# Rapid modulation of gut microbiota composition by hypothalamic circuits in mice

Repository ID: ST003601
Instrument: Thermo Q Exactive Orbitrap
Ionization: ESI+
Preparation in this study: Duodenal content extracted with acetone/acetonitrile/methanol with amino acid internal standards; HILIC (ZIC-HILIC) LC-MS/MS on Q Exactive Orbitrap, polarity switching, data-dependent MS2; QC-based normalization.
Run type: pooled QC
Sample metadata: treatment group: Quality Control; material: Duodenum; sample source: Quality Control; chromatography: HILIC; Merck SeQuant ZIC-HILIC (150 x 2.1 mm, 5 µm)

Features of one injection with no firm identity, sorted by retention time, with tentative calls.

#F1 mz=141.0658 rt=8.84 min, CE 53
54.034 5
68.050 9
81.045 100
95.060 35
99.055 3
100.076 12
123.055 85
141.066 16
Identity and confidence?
Tentatively imidazole propionate, O=C(O)CCc1c[nH]cn1 (C6H8N2O2, [M+H]+). Likely class: Azoles.
Chance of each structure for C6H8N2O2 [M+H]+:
- imidazole propionate, O=C(O)CCc1c[nH]cn1: 0.53
- 2-(1,2-dihydropyrazin-2-yl)acetic acid, O=C(O)CC1C=NC=CN1: 0.05
- other: 0.42
Annotated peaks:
- 54.034 C3H4N+ (C3H5NO2 lost)
- 68.050 C4H6N+ (C2H3NO2 lost)
- 81.045 C4H5N2+ (C2H4O2 lost)
- 95.060 C5H7N2+ (CH2O2 lost)
- 123.055 C6H7N2O+ (H2O lost)
- 141.066 C6H9N2O2+ (precursor)

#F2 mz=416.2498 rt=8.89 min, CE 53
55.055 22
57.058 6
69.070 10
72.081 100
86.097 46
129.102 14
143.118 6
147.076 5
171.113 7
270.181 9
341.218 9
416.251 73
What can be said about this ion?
[M+H]+ of C18H33N5O6; a weak lead is CCC(C)C(N)C(=O)NCC(=O)NC(C(=O)NC(C)C(=O)NCC(=O)O)C(C)C or something close to it. Likely class: Polypeptides.
Chance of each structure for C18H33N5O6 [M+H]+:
- CCC(C)C(N)C(=O)NCC(=O)NC(C(=O)NC(C)C(=O)NCC(=O)O)C(C)C: 0.54
- other: 0.46
Annotated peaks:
- 55.055 C4H7+
- 69.070 C5H9+
- 72.081 C4H10N+
- 86.097 C5H12N+
- 129.102 C6H13N2O+
- 143.118 C7H15N2O+
- 147.076 C5H11N2O3+
- 171.113 C8H15N2O2+
- 270.181 C13H24N3O3+
- 341.218 C16H29N4O4+ (C2H5NO2 lost)
- 416.251 C18H34N5O6+ (precursor)

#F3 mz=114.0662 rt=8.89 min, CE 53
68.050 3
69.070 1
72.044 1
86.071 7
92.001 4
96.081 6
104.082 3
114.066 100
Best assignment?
Ion C4H8N3O+, likely [M+H]+ of C4H7N3O; structure open.

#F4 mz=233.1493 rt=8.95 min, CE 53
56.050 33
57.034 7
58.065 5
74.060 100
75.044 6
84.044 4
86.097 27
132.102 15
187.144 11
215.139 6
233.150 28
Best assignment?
Ion C10H21N2O4+, likely [M+H]+ of C10H20N2O4; structure open. Likely class: Carboxylic acids and derivatives.
Chance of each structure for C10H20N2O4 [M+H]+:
- Threonylleucine, CC(C)CC(NC(=O)C(N)C(C)O)C(=O)O: 0.30
- Thr-Ile, CCC(C)C(NC(=O)C(N)C(C)O)C(=O)O: 0.10
- other: 0.60
Annotated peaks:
- 56.050 C3H6N+
- 57.034 C3H5O+
- 58.065 C3H8N+
- 74.060 C3H8NO+
- 75.044 C3H7O2+
- 86.097 C5H12N+
- 132.102 C6H14NO2+
- 187.144 C9H19N2O2+ (CH2O2 lost)
- 215.139 C10H19N2O3+ (H2O lost)
- 233.150 C10H21N2O4+ (precursor)

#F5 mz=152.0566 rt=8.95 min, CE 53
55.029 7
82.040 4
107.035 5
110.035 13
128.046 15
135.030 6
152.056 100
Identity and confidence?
The ion is C5H6N5O+. Likely class: Imidazopyrimidines.
Annotated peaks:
- 55.029 C2H3N2+ (C3H3N3O lost)
- 82.040 C3H4N3+ (C2H2N2O lost)
- 107.035 C4H3N4+ (CH3NO lost)
- 110.035 C4H4N3O+ (CH2N2 lost)
- 135.030 C5H3N4O+ (NH3 lost)
- 152.056 C5H6N5O+ (precursor)

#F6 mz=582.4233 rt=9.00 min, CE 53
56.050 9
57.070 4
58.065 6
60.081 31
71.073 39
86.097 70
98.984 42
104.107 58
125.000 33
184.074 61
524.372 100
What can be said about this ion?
Fragments with one fitting formula: 104.107 C5H14NO+, 86.097 C5H12N+, 60.081 C3H10N+, 58.065 C3H8N+, 56.050 C3H6N+.

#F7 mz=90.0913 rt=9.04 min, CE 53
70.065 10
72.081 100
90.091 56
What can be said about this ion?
[M+H]+ of C4H11NO, probably Dimethylethanolamine, CN(C)CCO. Likely class: Organonitrogen compounds.
Chance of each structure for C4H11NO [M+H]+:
- Dimethylethanolamine, CN(C)CCO: 0.77
- other: 0.23
Annotated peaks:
- 72.081 C4H10N+ (H2O lost)
- 90.091 C4H12NO+ (precursor)

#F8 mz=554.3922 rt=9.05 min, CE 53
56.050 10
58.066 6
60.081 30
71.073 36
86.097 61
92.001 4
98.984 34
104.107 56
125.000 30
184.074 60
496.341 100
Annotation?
Best ion formula, uncertain: C26H57N3O7P+. A better scan would help confirm this.
Annotated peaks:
- 56.050 C3H6N+
- 58.066 C3H8N+
- 60.081 C3H10N+
- 86.097 C5H12N+
- 98.984 H4O4P+
- 104.107 C5H14NO+
- 125.000 C2H6O4P+
- 184.074 C5H15NO4P+
- 496.341 C24H51NO7P+ (C2H6N2 lost)

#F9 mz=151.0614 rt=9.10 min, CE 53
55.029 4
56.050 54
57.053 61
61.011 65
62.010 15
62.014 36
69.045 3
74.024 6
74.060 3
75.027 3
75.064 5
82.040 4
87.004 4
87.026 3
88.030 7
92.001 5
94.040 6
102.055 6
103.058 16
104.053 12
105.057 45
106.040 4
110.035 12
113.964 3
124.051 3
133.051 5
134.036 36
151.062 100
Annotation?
The ion is C6H7N4O+. A better scan would help confirm this.

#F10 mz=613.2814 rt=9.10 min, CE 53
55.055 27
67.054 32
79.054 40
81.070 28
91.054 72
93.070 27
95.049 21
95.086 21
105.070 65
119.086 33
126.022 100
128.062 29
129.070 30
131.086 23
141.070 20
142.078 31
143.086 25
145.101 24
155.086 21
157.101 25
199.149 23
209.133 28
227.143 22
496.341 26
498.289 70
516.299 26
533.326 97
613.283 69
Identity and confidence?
Losses from the precursor: SO3 to 533.326. Fragments with one fitting formula: 157.101 C12H13+, 155.086 C12H11+, 145.101 C11H13+, 143.086 C11H11+, 141.070 C11H9+, 131.086 C10H11+, 129.070 C10H9+, 119.086 C9H11+, 105.070 C8H9+, 95.086 C7H11+, 95.049 C6H7O+, 93.070 C7H9+, 91.054 C7H7+, 81.070 C6H9+, 79.054 C6H7+, 67.054 C5H7+, 55.055 C4H7+.

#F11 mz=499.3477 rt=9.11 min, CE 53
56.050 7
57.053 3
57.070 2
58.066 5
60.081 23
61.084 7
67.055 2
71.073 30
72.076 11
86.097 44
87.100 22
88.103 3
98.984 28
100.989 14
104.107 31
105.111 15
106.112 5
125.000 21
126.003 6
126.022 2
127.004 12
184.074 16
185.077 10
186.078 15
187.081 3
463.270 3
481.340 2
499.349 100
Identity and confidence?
Fragments with one fitting formula: 104.107 C5H14NO+, 86.097 C5H12N+, 60.081 C3H10N+, 58.066 C3H8N+, 57.070 C4H9+, 56.050 C3H6N+.

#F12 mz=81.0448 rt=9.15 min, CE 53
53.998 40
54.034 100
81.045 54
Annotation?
Ion C4H5N2+, likely [M+H]+ of C4H4N2; structure open.
Chance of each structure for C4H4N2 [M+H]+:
- Pyrimidine, c1cncnc1: 0.29
- Pyridazine, c1ccnnc1: 0.07
- Pyrazine, c1cnccn1: 0.07
- other: 0.57
Annotated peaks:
- 54.034 C3H4N+ (HCN lost)
- 81.045 C4H5N2+ (precursor)

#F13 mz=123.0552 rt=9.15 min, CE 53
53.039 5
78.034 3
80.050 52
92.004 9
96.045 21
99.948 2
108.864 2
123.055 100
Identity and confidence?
[M+H]+ of C6H6N2O, probably Nicotinamide, NC(=O)c1cccnc1. Likely class: Pyridines and derivatives.
Chance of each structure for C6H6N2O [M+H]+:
- Nicotinamide, NC(=O)c1cccnc1: 0.88
- Isonicotinamide, NC(=O)c1ccncc1: 0.04
- other: 0.08
Annotated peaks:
- 53.039 C4H5+ (C2H2N2O lost)
- 78.034 C5H4N+ (CH3NO lost)
- 80.050 C5H6N+ (HNCO lost)
- 96.045 C5H6NO+ (HCN lost)
- 123.055 C6H7N2O+ (precursor)

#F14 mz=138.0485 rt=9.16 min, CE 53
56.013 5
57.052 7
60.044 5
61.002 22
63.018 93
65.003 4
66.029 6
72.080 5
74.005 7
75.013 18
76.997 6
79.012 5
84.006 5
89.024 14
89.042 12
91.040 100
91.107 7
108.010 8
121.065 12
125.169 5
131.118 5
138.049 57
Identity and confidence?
Losses from the precursor: C2H5NO2 to 63.018.

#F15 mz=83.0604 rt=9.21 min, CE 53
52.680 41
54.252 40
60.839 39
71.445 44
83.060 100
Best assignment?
The ion is C4H7N2+. A better scan would help confirm this. Much of the strong signal is not assigned to this ion.

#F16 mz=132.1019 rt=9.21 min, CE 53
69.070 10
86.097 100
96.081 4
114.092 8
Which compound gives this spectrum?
[M+H]+ of C6H13NO2; a weak lead is Isoleucine, CCC(C)C(N)C(=O)O or something close to it. Likely class: Carboxylic acids and derivatives.
Chance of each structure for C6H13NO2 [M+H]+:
- Isoleucine, CCC(C)C(N)C(=O)O: 0.26
- Leucine, CC(C)CC(N)C(=O)O: 0.09
- Norleucine, CCCCC(N)C(=O)O: 0.03
- other: 0.62
Annotated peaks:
- 69.070 C5H9+ (CH5NO2 lost)
- 86.097 C5H12N+ (CH2O2 lost)
- 96.081 C6H10N+ (2 H2O lost)
- 114.092 C6H12NO+ (H2O lost)

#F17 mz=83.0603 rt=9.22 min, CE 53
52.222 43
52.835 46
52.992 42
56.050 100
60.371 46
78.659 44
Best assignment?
The ion is C4H7N2+. A better scan would help confirm this. Much of the strong signal is not assigned to this ion.

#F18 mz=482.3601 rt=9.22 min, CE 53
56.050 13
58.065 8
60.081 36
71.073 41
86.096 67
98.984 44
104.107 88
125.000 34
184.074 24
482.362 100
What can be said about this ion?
Ion C24H53NO6P+, likely [M+H]+ of C24H52NO6P; structure open. Likely class: Glycerophospholipids.
Annotated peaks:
- 56.050 C3H6N+
- 58.065 C3H8N+
- 60.081 C3H10N+
- 86.096 C5H12N+
- 98.984 H4O4P+
- 104.107 C5H14NO+
- 125.000 C2H6O4P+
- 184.074 C5H15NO4P+
- 482.362 C24H53NO6P+ (precursor)

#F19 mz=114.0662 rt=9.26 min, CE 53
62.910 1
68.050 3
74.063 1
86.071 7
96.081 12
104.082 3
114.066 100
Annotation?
The ion is C4H8N3O+. A better scan would help confirm this.
